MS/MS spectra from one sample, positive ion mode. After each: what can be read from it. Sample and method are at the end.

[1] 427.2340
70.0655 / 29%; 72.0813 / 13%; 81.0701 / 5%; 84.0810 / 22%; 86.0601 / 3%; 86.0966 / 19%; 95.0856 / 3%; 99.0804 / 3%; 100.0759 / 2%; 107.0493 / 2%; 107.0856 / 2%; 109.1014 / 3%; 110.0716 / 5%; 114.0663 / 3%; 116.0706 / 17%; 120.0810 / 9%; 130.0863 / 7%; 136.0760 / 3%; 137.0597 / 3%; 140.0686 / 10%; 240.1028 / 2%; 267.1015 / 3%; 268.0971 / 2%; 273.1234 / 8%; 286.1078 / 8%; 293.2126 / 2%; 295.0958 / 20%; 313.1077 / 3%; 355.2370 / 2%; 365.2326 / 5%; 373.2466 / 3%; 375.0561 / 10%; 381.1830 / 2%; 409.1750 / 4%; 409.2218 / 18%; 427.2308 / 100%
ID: Tentative formulas, best first: C23H31N4O4+, score 0.75. Top candidate: [M+H]+ of C23H30N4O4. If C23H31N4O4+: fragments: 409.2218 C23H29N4O3+, 381.1830 C22H25N2O4+, 365.2326 C22H29N4O+, 355.2370 C22H31N2O2+, 295.0958 C18H15O4+, 286.1078 C16H16NO4+, 273.1234 C15H17N2O3+, 268.0971 C16H14NO3+, 267.1015 C17H15O3+, 240.1028 C15H14NO2+, 137.0597 C8H9O2+, 136.0760 C8H10NO+, 130.0863 C6H12NO2+, 120.0810 C8H10N+, 116.0706 C5H10NO2+, 114.0663 C4H8N3O+, 110.0716 C5H8N3+, 109.1014 C8H13+, 107.0856 C8H11+, 107.0493 C7H7O+, 100.0759 C5H10NO+, 99.0804 C6H11O+, 95.0856 C7H11+, 86.0966 C5H12N+, 86.0601 C4H8NO+, 84.0810 C5H10N+, 81.0701 C6H9+, 72.0813 C4H10N+, 70.0655 C4H8N+. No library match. Observed at 2.6 min.

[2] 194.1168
55.0185 / 4% = C3H3O+; 58.0656 / 15% = C3H8N+; 67.0545 / 7% = C5H7+; 79.0545 / 6% = C6H7+; 81.0700 / 10% = C6H9+; 83.0492 / 5% = C5H7O+; 91.0542 / 5% = C7H7+; 93.0699 / 12% = C7H9+; 95.0855 / 7% = C7H11+; 97.0650 / 6% = C6H9O+; 105.0698 / 4% = C8H9+; 107.0490 / 4% = C7H7O+; 107.0854 / 9% = C8H11+; 111.0441 / 5% = C6H7O2+; 121.0646 / 3% = C8H9O+; 121.1012 / 10%; 131.0855 / 5% = C10H11+; 133.1010 / 11% = C10H13+; 135.0440 / 50% = C8H7O2+; 135.0802 / 3% = C9H11O+; 135.1168 / 7% = C10H15+; 136.0474 / 5%; 138.0661 / 4%; 139.1116 / 11% = C9H15O+; 145.0284 / 7%; 149.0960 / 11% = C10H13O+; 149.1324 / 4%; 159.1169 / 4%; 167.1067 / 16% = C10H15O2+; 170.9734 / 3%; 177.0546 / 18%; 177.0908 / 3% = C11H13O2+; 177.1273 / 3%; 182.0646 / 5%; 191.0705 / 3%; 194.1174 / 100% = precursor
ID: Ion formula probably C11H16NO2+. Observed at 2.6 min.

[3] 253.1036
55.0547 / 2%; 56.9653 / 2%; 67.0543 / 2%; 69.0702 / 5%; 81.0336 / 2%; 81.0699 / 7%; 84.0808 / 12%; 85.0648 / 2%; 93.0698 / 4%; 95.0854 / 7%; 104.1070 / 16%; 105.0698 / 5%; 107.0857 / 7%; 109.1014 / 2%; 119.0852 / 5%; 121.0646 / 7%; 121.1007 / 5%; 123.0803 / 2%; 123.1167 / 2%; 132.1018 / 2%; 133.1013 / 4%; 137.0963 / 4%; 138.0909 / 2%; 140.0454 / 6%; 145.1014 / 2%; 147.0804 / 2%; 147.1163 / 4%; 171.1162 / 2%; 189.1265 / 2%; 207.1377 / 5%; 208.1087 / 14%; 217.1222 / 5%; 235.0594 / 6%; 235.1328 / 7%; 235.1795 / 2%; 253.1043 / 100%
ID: Small ions: 137.0963 C9H13O+, 123.1167 C9H15+, 109.1014 C8H13+, 107.0857 C8H11+, 95.0854 C7H11+, 93.0698 C7H9+, 81.0699 C6H9+, 69.0702 C5H9+, 67.0543 C5H7+, 55.0547 C4H7+. No confident formula. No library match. Observed at 2.6 min.

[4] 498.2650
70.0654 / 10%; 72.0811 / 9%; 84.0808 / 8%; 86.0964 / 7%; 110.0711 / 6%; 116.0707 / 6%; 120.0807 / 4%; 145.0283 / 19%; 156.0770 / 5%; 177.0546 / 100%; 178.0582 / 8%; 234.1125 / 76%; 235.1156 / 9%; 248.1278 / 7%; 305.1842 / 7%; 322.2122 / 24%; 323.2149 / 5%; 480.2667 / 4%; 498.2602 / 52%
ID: Small ions: 116.0707 C5H10NO2+, 86.0964 C5H12N+, 84.0808 C5H10N+, 72.0811 C4H10N+, 70.0654 C4H8N+. No confident formula. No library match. Observed at 2.6 min.

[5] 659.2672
70.0656 / 8% = C4H8N+; 72.0812 / 6% = C4H10N+; 84.0809 / 5% = C5H10N+; 86.0966 / 6% = C5H12N+; 116.0706 / 7% = C5H10NO2+; 162.0525 / 11% = C7H9NNaO2+; 163.0604 / 72% = C6H11O5+; 164.0659 / 5%; 188.0680 / 9% = C9H11NNaO2+; 283.1045 / 4%; 290.1393 / 3%; 291.1458 / 10%; 292.1525 / 4%; 309.1196 / 13%; 329.1467 / 41%; 330.1505 / 7%; 333.1199 / 13%; 334.1269 / 11%; 335.1362 / 95%; 336.1405 / 21%; 355.1644 / 4%; 474.2000 / 28%; 475.2045 / 14%; 476.2136 / 4%; 615.2791 / 100% = C32H40N4NaO7+; 616.2819 / 45%
ID: Ion formula probably C33H40N4NaO9+. Observed at 2.6 min.

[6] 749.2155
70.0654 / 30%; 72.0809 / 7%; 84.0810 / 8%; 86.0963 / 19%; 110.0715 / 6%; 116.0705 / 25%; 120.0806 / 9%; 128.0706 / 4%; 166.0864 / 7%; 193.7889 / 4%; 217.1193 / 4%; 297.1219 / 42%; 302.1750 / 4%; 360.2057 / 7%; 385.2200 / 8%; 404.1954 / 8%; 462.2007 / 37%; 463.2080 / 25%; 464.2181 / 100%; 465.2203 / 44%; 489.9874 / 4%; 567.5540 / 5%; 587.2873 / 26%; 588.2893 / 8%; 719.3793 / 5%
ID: Small ions: 120.0806 C8H10N+, 116.0705 C5H10NO2+, 86.0963 C5H12N+, 84.0810 C5H10N+, 72.0809 C4H10N+, 70.0654 C4H8N+. No confident formula. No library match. Observed at 2.6 min.

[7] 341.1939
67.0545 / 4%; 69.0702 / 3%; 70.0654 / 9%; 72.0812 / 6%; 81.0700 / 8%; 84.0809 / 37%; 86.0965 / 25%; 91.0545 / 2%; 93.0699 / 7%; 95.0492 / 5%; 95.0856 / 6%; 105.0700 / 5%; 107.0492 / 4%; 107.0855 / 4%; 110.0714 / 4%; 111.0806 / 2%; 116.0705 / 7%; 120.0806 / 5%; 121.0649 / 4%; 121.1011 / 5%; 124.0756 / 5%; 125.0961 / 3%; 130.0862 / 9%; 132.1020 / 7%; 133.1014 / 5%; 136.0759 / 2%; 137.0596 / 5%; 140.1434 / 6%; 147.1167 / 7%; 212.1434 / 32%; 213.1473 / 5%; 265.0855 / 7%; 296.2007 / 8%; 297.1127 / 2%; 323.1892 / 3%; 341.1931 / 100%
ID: Small ions: 147.1167 C11H15+, 140.1434 C9H18N+, 136.0759 C8H10NO+, 133.1014 C10H13+, 120.0806 C8H10N+, 116.0705 C5H10NO2+, 111.0806 C7H11O+, 107.0855 C8H11+, 105.0700 C8H9+, 95.0856 C7H11+, 93.0699 C7H9+, 91.0545 C7H7+, 86.0965 C5H12N+, 84.0809 C5H10N+, 81.0700 C6H9+, 72.0812 C4H10N+, 70.0654 C4H8N+, 69.0702 C5H9+, 67.0545 C5H7+. No confident formula. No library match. Observed at 2.6 min.

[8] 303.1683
67.0546 / 3%; 69.0702 / 4%; 70.0655 / 4%; 72.0812 / 3%; 81.0701 / 6% = C6H9+; 84.0809 / 11% = C5H10N+; 86.0965 / 5% = C5H12N+; 93.0699 / 4% = C7H9+; 95.0856 / 5% = C7H11+; 107.0491 / 16% = C7H7O+; 107.0856 / 4%; 109.0287 / 3%; 109.1012 / 4%; 119.0857 / 4% = C9H11+; 120.0806 / 5% = C8H10N+; 121.0647 / 13% = C8H9O+; 121.1011 / 5%; 124.0756 / 24% = C7H10NO+; 135.1165 / 5% = C10H15+; 138.0914 / 4%; 145.0650 / 7% = C10H9O+; 147.0805 / 10% = C10H11O+; 147.1166 / 4%; 180.1019 / 100% = C10H14NO2+; 181.1051 / 11%; 199.0754 / 21% = C13H11O2+; 200.0793 / 3%; 239.1068 / 6% = C16H15O2+; 249.0912 / 5%; 257.1281 / 3%; 267.1009 / 16%; 285.1151 / 4%; 303.1698 / 9% = precursor
ID: Ion formula probably C17H23N2O3+. A better scan would help confirm this. Observed at 2.6 min.

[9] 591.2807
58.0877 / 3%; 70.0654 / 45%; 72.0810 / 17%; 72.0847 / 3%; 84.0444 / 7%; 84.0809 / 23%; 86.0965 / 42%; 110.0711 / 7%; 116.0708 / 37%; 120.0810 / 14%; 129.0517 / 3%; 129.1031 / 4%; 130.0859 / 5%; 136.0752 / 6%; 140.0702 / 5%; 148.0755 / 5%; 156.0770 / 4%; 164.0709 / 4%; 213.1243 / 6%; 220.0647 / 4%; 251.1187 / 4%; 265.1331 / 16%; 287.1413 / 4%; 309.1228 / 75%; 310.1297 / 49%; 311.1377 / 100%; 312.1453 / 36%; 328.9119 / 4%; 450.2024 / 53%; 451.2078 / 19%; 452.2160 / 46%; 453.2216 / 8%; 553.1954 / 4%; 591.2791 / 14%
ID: Small ions: 120.0810 C8H10N+, 116.0708 C5H10NO2+, 110.0711 C5H8N3+, 86.0965 C5H12N+, 84.0809 C5H10N+, 84.0444 C4H6NO+, 72.0810 C4H10N+, 70.0654 C4H8N+. No confident formula. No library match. Observed at 2.6 min.

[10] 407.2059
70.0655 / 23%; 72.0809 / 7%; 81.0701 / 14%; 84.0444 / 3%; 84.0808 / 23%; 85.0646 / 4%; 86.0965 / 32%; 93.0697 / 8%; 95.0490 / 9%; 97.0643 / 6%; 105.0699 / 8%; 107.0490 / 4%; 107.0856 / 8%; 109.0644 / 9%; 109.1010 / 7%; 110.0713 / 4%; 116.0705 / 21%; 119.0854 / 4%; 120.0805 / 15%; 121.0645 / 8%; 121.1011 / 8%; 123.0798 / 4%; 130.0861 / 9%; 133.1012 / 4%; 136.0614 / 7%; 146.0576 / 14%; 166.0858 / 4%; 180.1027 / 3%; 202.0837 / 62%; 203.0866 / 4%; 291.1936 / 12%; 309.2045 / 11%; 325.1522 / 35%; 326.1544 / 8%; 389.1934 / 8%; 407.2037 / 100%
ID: Small ions: 133.1012 C10H13+, 120.0805 C8H10N+, 119.0854 C9H11+, 116.0705 C5H10NO2+, 109.1010 C8H13+, 107.0856 C8H11+, 105.0699 C8H9+, 93.0697 C7H9+, 86.0965 C5H12N+, 84.0808 C5H10N+, 84.0444 C4H6NO+, 81.0701 C6H9+, 72.0809 C4H10N+, 70.0655 C4H8N+. No confident formula. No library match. Observed at 2.6 min.

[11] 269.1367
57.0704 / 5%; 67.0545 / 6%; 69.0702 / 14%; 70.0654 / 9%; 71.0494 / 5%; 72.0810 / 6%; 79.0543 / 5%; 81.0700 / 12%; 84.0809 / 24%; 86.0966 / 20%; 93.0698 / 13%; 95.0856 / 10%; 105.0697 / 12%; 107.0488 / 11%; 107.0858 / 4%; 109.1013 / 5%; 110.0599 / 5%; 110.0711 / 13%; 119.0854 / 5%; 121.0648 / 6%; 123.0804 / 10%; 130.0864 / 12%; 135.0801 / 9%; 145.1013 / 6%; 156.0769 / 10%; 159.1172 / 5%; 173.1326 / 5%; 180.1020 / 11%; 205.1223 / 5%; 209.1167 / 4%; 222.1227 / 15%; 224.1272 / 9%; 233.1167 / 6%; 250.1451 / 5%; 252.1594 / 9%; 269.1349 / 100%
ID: Neutral losses: 2 H2O to 233.1167, C2H4O2 to 209.1167. Small ions: 159.1172 C12H15+, 145.1013 C11H13+, 119.0854 C9H11+, 110.0711 C5H8N3+, 109.1013 C8H13+, 107.0858 C8H11+, 105.0697 C8H9+, 95.0856 C7H11+, 93.0698 C7H9+, 86.0966 C5H12N+, 84.0809 C5H10N+, 81.0700 C6H9+, 79.0543 C6H7+, 72.0810 C4H10N+, 71.0494 C4H7O+, 70.0654 C4H8N+, 69.0702 C5H9+, 67.0545 C5H7+, 57.0704 C4H9+. No confident formula. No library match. Observed at 2.7 min.

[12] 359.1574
70.0654 / 3% = C4H8N+; 72.0811 / 2% = C4H10N+; 81.0701 / 4% = C6H9+; 84.0809 / 5% = C5H10N+; 86.0966 / 14% = C5H12N+; 89.0596 / 5%; 93.0698 / 2% = C7H9+; 95.0491 / 2% = C6H7O+; 95.0854 / 3% = C7H11+; 105.0697 / 2% = C8H9+; 107.0853 / 3% = C8H11+; 109.0647 / 2% = C7H9O+; 109.1010 / 2% = C8H13+; 111.0801 / 2% = C7H11O+; 116.0705 / 2% = C5H10NO2+; 119.0857 / 2% = C9H11+; 120.0807 / 2% = C8H10N+; 121.0648 / 2% = C8H9O+; 121.1014 / 3%; 123.0805 / 2% = C8H11O+; 126.0913 / 2% = C7H12NO+; 130.0863 / 2% = C6H12NO2+; 132.1019 / 3% = C6H14NO2+; 133.1010 / 2% = C10H13+; 146.0578 / 3% = C7H9NNaO+; 147.1165 / 3% = C11H15+; 199.1804 / 2%; 201.1231 / 2% = C9H17N2O3+; 204.0631 / 38% = C9H11NNaO3+; 205.0661 / 4%; 206.0424 / 11% = C8H9NNaO4+; 221.0660 / 3%; 316.1253 / 2%; 327.1317 / 3% = C16H20N2NaO4+; 329.1149 / 2%; 359.1575 / 100% = precursor
ID: Ion formula probably C17H24N2NaO5+. Observed at 2.7 min.

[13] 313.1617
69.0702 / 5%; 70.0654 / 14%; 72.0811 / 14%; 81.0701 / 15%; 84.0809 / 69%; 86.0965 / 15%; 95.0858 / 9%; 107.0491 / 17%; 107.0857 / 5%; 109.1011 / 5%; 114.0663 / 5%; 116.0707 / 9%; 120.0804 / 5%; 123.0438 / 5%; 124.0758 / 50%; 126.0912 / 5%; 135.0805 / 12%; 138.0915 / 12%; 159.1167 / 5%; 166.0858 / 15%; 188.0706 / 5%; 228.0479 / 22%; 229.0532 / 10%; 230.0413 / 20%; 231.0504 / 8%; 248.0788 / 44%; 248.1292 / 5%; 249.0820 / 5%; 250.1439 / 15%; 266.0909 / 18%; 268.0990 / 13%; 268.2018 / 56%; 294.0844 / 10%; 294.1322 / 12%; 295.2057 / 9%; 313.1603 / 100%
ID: Small ions: 159.1167 C12H15+, 120.0804 C8H10N+, 116.0707 C5H10NO2+, 109.1011 C8H13+, 107.0857 C8H11+, 95.0858 C7H11+, 86.0965 C5H12N+, 84.0809 C5H10N+, 81.0701 C6H9+, 72.0811 C4H10N+, 70.0654 C4H8N+, 69.0702 C5H9+. No confident formula. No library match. Observed at 2.7 min.

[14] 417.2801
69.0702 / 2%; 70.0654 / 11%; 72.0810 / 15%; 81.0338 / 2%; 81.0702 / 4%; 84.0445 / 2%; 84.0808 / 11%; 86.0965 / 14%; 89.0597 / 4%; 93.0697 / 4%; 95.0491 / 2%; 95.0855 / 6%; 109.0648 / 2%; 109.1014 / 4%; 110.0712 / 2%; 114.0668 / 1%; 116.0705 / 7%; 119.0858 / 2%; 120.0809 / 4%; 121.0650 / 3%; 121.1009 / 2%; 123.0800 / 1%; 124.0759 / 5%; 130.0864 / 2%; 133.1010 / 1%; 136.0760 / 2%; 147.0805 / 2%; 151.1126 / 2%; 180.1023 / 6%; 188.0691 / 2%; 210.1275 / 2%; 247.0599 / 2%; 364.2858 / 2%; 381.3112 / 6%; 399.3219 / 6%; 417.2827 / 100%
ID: Small ions: 151.1126 C10H15O+, 136.0760 C8H10NO+, 133.1010 C10H13+, 130.0864 C6H12NO2+, 124.0759 C7H10NO+, 121.0650 C8H9O+, 120.0809 C8H10N+, 119.0858 C9H11+, 116.0705 C5H10NO2+, 109.1014 C8H13+, 95.0855 C7H11+, 93.0697 C7H9+, 89.0597 C4H9O2+, 86.0965 C5H12N+, 84.0808 C5H10N+, 84.0445 C4H6NO+, 81.0702 C6H9+, 81.0338 C5H5O+, 72.0810 C4H10N+, 70.0654 C4H8N+, 69.0702 C5H9+. No confident formula. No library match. Observed at 2.7 min.

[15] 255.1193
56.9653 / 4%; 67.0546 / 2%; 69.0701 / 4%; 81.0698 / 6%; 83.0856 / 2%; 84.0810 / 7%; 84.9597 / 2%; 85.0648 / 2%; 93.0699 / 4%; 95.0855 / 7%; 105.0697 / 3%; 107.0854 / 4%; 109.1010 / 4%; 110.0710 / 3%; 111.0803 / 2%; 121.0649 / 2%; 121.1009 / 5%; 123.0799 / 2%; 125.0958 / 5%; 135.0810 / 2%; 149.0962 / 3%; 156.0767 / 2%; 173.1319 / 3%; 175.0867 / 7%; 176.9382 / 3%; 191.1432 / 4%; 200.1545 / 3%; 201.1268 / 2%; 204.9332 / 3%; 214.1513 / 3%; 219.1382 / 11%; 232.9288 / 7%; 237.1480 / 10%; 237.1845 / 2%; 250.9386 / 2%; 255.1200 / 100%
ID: Small ions: 110.0710 C5H8N3+, 109.1010 C8H13+, 105.0697 C8H9+, 95.0855 C7H11+, 93.0699 C7H9+, 83.0856 C6H11+, 81.0698 C6H9+, 69.0701 C5H9+, 67.0546 C5H7+. No confident formula. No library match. Observed at 2.7 min.

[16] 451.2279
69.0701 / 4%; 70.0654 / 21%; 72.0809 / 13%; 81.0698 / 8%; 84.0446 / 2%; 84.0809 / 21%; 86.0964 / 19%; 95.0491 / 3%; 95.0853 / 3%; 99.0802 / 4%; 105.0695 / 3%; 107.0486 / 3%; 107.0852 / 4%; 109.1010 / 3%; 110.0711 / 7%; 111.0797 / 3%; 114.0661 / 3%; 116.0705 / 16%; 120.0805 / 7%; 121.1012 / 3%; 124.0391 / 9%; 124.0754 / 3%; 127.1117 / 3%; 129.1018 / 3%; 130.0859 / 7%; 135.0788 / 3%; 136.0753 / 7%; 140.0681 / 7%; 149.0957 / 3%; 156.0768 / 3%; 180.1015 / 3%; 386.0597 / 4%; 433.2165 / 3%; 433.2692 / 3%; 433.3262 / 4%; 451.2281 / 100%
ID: Neutral losses: H2O to 433.2165. Small ions: 120.0805 C8H10N+, 116.0705 C5H10NO2+, 110.0711 C5H8N3+, 109.1010 C8H13+, 107.0852 C8H11+, 105.0695 C8H9+, 95.0853 C7H11+, 86.0964 C5H12N+, 84.0809 C5H10N+, 84.0446 C4H6NO+, 81.0698 C6H9+, 72.0809 C4H10N+, 70.0654 C4H8N+, 69.0701 C5H9+. No confident formula. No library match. Observed at 2.7 min.

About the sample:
Organism: Mus musculus
MS platform: Q Exactive
Preparation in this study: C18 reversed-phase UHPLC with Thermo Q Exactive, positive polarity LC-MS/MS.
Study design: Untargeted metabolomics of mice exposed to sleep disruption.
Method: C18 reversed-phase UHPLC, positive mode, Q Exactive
Strain: C57BL/6N
Treatment: sleep disruption (group not specified)
Dataset: ONR MouseStudy
Tags: Sleep disruption
